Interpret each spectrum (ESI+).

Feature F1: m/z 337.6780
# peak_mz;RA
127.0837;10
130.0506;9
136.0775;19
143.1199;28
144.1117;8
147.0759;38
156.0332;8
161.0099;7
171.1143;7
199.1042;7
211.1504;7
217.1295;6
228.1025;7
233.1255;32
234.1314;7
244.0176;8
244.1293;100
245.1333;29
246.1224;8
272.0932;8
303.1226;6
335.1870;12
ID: Low-mass fragments fit 130.0506 C5H8NO3+. Elutes at 2.6 min.

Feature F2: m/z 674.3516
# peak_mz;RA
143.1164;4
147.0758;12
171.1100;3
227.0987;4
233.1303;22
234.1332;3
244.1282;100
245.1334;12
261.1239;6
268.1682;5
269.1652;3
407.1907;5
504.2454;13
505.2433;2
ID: Fragments: 244.1282 C10H18N3O4+, 147.0758 C5H11N2O3+. [M+H]+ of C32H47N7O9; a weak lead is CC(N)C(=O)NC(C(=O)N1CCCC1C(=O)NC(Cc1ccc(O)cc1)C(=O)N1CCCC1C(=O)NC(CCC(N)=O)C(=O)O)C(C)C or something close to it. Confidence 0.50. Elutes at 2.6 min.
Chance of each structure for C32H47N7O9 [M+H]+: CC(N)C(=O)NC(C(=O)N1CCCC1C(=O)NC(Cc1ccc(O)cc1)C(=O)N1CCCC1C(=O)NC(CCC(N)=O)C(=O)O)C(C)C (0.50) | not listed (0.50)

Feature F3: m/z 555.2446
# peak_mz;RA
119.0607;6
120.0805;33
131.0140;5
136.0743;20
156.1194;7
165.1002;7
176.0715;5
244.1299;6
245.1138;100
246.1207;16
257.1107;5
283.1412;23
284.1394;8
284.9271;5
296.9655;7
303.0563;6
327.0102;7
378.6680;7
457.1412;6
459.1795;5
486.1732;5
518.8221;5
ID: Peaks explained: 284.1394 C16H18N3O2+, 245.1138 C10H17N2O5+, 120.0805 C8H10N+, 119.0607 C7H7N2+. Tentative composition C28H35N4O8+. Confidence 0.61. Elutes at 2.7 min.
Chance of each structure for C28H34N4O8 [M+H]+: NC(Cc1ccccc1)C(=O)NC(Cc1ccc(O)cc1)C(=O)N1CCCC1C(=O)NC(CCC(=O)O)C(=O)O (in silico) (0.10) | NC(Cc1ccc(O)cc1)C(=O)NC(Cc1ccccc1)C(=O)N1CCCC1C(=O)NC(CCC(=O)O)C(=O)O (in silico) (0.03) | not listed (0.87)

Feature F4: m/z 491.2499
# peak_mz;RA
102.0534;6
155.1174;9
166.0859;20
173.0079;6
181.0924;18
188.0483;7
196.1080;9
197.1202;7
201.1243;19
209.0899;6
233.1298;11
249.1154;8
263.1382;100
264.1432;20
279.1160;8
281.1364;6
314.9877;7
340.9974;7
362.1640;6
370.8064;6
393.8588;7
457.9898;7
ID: Assigned ions: 263.1382 C14H19N2O3+, 201.1243 C9H17N2O3+, 166.0859 C9H12NO2+. Tentative composition C24H35N4O7+. Confidence 0.60. Elutes at 3.0 min.
Chance of each structure for C24H34N4O7 [M+H]+: CCC(C)C(NC(=O)C(N)CC(=O)O)C(=O)N1CCCC1C(=O)NC(Cc1ccccc1)C(=O)O (0.20) | not listed (0.80)

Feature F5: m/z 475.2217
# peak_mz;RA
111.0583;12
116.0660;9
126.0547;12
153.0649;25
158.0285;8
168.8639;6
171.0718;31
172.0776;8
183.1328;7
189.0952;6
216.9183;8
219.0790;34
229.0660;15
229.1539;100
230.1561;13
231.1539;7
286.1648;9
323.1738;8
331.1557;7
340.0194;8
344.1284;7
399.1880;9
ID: Tentative composition C20H35N4O7S+. Confidence 0.62. Elutes at 3.0 min.

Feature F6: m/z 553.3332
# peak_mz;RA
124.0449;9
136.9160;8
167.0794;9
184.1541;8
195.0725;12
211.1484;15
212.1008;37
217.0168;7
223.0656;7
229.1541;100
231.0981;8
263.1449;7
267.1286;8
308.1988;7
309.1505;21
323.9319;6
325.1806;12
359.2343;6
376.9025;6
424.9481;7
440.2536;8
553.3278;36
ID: Tentative composition C26H45N6O7+. This spectrum alone may not be enough to confirm it. Confidence 0.57. Elutes at 3.1 min.
Chance of each structure for C26H44N6O7 [M+H]+: CC(C)CC(N)C(=O)N1CCCC1C(=O)NC(C(=O)N1CCCC1C(=O)NC(CCC(N)=O)C(=O)O)C(C)C (0.26) | CCC(C)C(N)C(=O)N1CCCC1C(=O)NC(C(=O)N1CCCC1C(=O)NC(CCC(N)=O)C(=O)O)C(C)C (in silico) (0.03) | not listed (0.71)

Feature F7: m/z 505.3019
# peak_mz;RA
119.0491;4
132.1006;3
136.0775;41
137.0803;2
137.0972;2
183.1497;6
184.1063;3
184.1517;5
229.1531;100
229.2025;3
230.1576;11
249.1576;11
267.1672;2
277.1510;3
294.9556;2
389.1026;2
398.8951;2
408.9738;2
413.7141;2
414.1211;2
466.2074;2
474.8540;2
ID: [M+H]+ of C26H40N4O6; a weak lead is CCC(C)C(NC(=O)C1CCCN1C(=O)C(NC(=O)C(N)Cc1ccc(O)cc1)C(C)CC)C(=O)O or something close to it. Confidence 0.52. Elutes at 3.3 min.
Chance of each structure for C26H40N4O6 [M+H]+: CCC(C)C(NC(=O)C1CCCN1C(=O)C(NC(=O)C(N)Cc1ccc(O)cc1)C(C)CC)C(=O)O (0.38) | CCC(C)C(NC(=O)C1CCCN1C(=O)C(CC(C)C)NC(=O)C(N)Cc1ccc(O)cc1)C(=O)O (in silico) (0.03) | CCC(C)C(NC(=O)C(N)Cc1ccc(O)cc1)C(=O)N1CCCC1C(=O)NC(CC(C)C)C(=O)O (in silico) (0.03) | not listed (0.56)

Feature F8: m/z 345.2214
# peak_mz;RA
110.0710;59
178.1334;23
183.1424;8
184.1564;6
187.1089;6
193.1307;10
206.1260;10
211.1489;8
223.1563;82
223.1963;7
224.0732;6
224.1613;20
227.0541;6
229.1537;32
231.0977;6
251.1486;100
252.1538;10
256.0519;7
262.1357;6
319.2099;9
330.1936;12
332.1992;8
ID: Probably not a sample metabolite as such: magnesium adduct ion, MgC13H34N2O5Na+. Confidence 0.51. Elutes at 3.5 min.

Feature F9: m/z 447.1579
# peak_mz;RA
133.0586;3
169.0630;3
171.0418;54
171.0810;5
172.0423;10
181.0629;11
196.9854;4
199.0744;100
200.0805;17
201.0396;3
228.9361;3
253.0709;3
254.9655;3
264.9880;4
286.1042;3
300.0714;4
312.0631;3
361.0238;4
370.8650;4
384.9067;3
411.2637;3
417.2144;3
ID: Main product ions: 181.0629 C5H13N2O3S+, 171.0810 C12H11O+. Likely formula C22H26N2O6S ([M+H]+, ion C22H27N2O6S+). Likely class: Carboxylic acids and derivatives. Confidence 0.72. Elutes at 4.7 min.

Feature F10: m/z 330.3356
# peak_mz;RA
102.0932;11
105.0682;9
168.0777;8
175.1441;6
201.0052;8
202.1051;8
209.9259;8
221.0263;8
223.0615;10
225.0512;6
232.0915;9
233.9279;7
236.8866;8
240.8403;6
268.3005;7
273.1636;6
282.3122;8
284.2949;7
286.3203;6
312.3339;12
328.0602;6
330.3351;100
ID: Tentative composition C20H44NO2+. Elutes at 6.1 min.

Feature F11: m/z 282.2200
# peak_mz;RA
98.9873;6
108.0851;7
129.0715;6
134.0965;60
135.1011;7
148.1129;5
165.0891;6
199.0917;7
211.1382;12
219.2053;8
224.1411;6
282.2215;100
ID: Tentative formulas, best first: C20H28N+, score 0.18. Low-mass fragments fit 148.1129 C10H14N+, 134.0965 C9H12N+. Elutes at 7.6 min.

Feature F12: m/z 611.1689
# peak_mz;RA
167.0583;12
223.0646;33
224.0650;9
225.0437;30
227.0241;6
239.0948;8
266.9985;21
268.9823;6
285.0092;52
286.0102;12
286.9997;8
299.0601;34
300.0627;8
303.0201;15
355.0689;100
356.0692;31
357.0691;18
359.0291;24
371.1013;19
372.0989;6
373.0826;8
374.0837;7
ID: Reads as siloxane background ion. Confidence 0.95. Elutes at 8.2 min.

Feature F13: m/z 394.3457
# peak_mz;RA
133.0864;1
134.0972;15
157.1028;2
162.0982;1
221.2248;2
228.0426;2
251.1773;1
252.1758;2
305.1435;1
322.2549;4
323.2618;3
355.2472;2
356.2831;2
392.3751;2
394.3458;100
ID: Main product ions: 221.2248 C16H29+, 134.0972 C9H12N+. [M+H]+ of C28H43N, probably DODPA, CC(C)(C)CC(C)(C)c1ccc(Nc2ccc(C(C)(C)CC(C)(C)C)cc2)cc1. Likely class: Benzene and substituted derivatives. Confidence 0.81. Elutes at 9.0 min.
Chance of each structure for C28H43N [M+H]+: DODPA, CC(C)(C)CC(C)(C)c1ccc(Nc2ccc(C(C)(C)CC(C)(C)C)cc2)cc1 (0.81) | CCC(C)CC(C)(C)c1ccc(Nc2ccc(C(C)(C)CC(C)(C)C)cc2)cc1 (0.07) | not listed (0.12)

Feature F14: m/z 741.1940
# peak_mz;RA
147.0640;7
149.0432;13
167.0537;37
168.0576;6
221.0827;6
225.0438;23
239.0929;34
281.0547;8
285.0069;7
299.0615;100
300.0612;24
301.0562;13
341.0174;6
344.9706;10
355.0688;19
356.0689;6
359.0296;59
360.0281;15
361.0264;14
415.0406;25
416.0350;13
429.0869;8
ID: Reads as siloxane background ion. Confidence 0.95. Elutes at 9.1 min.

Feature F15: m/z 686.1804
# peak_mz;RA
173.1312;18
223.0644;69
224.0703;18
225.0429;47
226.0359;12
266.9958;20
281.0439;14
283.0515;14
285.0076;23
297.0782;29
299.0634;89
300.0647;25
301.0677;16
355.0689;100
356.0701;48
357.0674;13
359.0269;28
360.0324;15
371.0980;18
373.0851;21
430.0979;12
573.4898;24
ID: Reads as siloxane background ion. Confidence 0.95. Elutes at 9.4 min.

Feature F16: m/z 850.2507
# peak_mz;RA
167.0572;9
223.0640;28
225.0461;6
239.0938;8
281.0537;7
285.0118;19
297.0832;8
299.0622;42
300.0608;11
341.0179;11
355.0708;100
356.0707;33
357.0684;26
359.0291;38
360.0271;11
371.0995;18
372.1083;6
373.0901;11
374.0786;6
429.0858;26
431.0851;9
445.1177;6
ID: Reads as siloxane background ion. Confidence 0.95. Elutes at 9.5 min.

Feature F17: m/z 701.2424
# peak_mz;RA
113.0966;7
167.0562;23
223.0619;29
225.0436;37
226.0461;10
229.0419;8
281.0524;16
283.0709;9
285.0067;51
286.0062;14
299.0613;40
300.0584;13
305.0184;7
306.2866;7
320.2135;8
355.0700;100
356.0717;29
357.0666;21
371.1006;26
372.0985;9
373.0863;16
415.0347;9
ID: Low-mass fragments fit 113.0966 C7H13O+. Elutes at 9.9 min.

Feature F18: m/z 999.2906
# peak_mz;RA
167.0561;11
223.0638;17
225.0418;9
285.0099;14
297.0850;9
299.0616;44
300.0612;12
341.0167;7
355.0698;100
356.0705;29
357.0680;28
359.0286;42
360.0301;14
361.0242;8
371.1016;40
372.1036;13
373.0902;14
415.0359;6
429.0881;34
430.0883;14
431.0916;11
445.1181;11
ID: Reads as siloxane background ion. Confidence 0.95. Elutes at 10.5 min.

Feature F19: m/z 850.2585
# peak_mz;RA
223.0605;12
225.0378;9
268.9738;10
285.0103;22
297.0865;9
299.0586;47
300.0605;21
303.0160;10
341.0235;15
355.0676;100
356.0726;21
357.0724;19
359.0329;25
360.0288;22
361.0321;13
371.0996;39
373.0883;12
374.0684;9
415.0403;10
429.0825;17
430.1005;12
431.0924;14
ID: Reads as siloxane background ion. Confidence 0.95. Elutes at 11.0 min.

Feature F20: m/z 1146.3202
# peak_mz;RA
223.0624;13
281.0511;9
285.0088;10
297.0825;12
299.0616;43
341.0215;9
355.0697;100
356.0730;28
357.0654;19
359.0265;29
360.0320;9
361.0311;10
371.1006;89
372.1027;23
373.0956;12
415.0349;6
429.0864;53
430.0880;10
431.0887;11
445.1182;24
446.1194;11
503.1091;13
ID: Reads as siloxane background ion. Confidence 0.95. Elutes at 12.1 min.

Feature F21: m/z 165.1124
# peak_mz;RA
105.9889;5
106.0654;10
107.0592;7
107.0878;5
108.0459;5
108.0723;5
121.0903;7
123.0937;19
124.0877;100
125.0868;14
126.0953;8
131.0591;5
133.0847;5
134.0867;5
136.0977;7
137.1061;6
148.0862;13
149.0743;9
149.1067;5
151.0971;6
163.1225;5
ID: Tentative formulas, best first: C8H13N4+, score 0.68. Precursor loses NH3 to 148.0862. Low-mass fragments fit 148.0862 C8H10N3+, 106.0654 C7H8N+. Elutes at 12.2 min.

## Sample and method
Acquired on: maXis
Run details: run type: blank; method: maXis Q-TOF, C18, positive ESI
Title: 3DAtta texana fungus garden
MassIVE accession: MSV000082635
